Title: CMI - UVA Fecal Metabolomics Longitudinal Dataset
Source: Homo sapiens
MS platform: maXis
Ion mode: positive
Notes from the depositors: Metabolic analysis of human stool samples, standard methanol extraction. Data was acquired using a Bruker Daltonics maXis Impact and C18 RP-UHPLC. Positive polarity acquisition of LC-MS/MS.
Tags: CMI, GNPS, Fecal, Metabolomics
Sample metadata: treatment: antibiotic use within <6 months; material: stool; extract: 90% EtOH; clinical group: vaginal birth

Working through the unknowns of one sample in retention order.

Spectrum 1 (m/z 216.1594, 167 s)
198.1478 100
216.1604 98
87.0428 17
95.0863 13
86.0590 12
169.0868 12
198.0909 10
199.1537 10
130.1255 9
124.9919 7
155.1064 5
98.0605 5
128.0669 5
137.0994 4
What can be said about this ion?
C11H22NO3+; most likely C11H21NO3 as [M+H]+. No structure assigned. This scan alone may not settle the call. Estimated probability 0.73.
Peak assignments: 216.1604 precursor | 198.1478 C11H20NO2+ | 155.1064 C9H15O2+ | 98.0605 C5H8NO+ | 95.0863 C7H11+ | 86.0590 C4H8NO+

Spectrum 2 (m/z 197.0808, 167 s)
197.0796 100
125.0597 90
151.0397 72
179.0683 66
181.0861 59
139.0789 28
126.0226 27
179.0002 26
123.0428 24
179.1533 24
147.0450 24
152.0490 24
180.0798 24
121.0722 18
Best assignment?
The ion is C10H13O4+.

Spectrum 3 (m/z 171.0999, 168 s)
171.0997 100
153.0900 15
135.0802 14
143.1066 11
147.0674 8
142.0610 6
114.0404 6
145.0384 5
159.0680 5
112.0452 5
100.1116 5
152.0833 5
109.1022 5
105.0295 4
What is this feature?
Mass differences fit H2O to 153.0900. Fragments with one fitting formula: 143.1066 C8H15O2+, 142.0610 C5H8N3O2+.

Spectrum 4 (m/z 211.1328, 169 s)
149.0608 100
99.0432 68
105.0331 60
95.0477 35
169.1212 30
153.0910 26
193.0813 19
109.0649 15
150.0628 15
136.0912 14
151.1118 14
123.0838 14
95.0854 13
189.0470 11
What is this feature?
C12H19O3+; most likely C12H18O3 as [M+H]+. No structure assigned. This scan alone may not settle the call. Estimated probability 0.89.
Peak assignments: 169.1212 C10H17O2+ | 153.0910 C9H13O2+ | 151.1118 C10H15O+ | 109.0649 C7H9O+ | 105.0331 C7H5O+ | 99.0432 C5H7O2+ | 95.0854 C7H11+

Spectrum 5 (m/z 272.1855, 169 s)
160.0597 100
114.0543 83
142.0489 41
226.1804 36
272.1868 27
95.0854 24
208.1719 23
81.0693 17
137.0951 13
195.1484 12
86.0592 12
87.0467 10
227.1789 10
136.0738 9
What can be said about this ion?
C14H26NO4+; most likely C14H25NO4 as [M+H]+. No structure assigned. Class: Carboxylic acids and derivatives. Estimated probability 0.76.
Peak assignments: 272.1868 precursor | 226.1804 C13H24NO2+ | 160.0597 C6H10NO4+ | 142.0489 C6H8NO3+ | 137.0951 C9H13O+ | 114.0543 C5H8NO2+ | 95.0854 C7H11+ | 86.0592 C4H8NO+ | 81.0693 C6H9+

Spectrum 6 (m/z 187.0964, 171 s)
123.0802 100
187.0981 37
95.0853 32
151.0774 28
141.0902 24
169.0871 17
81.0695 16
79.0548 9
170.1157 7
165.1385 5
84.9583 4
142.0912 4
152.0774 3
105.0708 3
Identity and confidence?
C9H15O4+; most likely C9H14O4 as [M+H]+. No structure assigned. Estimated probability 0.88.
Peak assignments: 187.0981 precursor | 141.0902 C8H13O2+ | 123.0802 C8H11O+ | 95.0853 C7H11+ | 81.0695 C6H9+ | 79.0548 C6H7+

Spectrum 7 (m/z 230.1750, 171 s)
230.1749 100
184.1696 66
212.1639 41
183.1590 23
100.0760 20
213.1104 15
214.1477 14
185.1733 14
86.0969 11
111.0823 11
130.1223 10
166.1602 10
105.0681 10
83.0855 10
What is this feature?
C12H24NO3+; most likely C12H23NO3 as [M+H]+. No structure assigned. Estimated probability 0.77.
Peak assignments: 230.1749 precursor | 212.1639 C12H22NO2+ | 184.1696 C11H22NO+ | 130.1223 C7H16NO+ | 100.0760 C5H10NO+ | 86.0969 C5H12N+ | 83.0855 C6H11+

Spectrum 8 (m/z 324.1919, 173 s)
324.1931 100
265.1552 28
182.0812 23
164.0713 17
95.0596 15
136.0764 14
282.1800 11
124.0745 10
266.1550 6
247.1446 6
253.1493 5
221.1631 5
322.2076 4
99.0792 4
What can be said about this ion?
Tentative composition C16H26N3O4+. Estimated probability 0.82.
Peak assignments: 324.1931 precursor | 282.1800 C14H24N3O3+ | 265.1552 C14H21N2O3+ | 247.1446 C14H19N2O2+ | 182.0812 C9H12NO3+ | 164.0713 C9H10NO2+ | 136.0764 C8H10NO+ | 124.0745 C7H10NO+ | 95.0596 C5H7N2+
